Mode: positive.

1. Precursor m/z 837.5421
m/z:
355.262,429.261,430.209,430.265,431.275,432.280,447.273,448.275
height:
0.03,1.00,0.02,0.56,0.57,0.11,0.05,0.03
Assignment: Tentative composition C48H76NaO10+. The selected precursor is its M+2 isotope peak. RT 243 s.

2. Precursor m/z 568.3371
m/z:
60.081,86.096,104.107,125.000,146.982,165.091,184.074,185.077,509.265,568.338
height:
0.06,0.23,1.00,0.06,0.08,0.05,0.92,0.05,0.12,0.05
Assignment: Tentatively the lipid LPC 22:6 (C30H50NO7P, [M+H]+). RT 317 s.
Peak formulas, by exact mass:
60.081 = C3H10N+
86.096 = C5H12N+
104.107 = C5H14NO+
125.000 = C2H6O4P+
165.091 = C10H13O2+
184.074 = C5H15NO4P+
509.265 = C27H42O7P+ (loss of C3H9N)
568.338 = C30H51NO7P+ precursor

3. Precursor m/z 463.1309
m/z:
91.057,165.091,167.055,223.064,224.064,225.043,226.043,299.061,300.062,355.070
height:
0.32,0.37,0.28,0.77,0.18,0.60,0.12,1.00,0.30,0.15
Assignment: Formula: undetermined. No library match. RT 337 s.

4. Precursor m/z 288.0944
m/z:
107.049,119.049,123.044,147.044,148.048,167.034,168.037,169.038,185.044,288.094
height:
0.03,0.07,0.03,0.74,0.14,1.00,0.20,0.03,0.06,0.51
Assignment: Formula: undetermined. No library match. RT 268 s.

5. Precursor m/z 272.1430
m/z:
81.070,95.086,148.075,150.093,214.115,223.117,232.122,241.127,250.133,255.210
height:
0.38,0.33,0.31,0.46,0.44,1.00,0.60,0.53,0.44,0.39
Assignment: Fragments with one fitting formula: 95.086 C7H11+, 81.070 C6H9+. Formula: undetermined. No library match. RT 232 s.

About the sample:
Source: Mus musculus
Acquired on: Q-Exactive
Preparation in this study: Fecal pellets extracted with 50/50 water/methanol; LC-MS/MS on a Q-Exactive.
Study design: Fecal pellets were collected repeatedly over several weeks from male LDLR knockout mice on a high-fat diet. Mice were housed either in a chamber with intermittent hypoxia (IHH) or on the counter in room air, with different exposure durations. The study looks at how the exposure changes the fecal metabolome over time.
Sample: extract: 50/50 water/methanol; material: feces; dose: 8 weeks; cage: 2; treatment: intermittent hypoxia (IHH); time: collection 11; latitude and longitude as deposited: 32.84 N, 117.26 W; genotype: LDLR knockout; setting: In chamber; medium: high-fat diet
Project: Mouse Fecal Metabolites
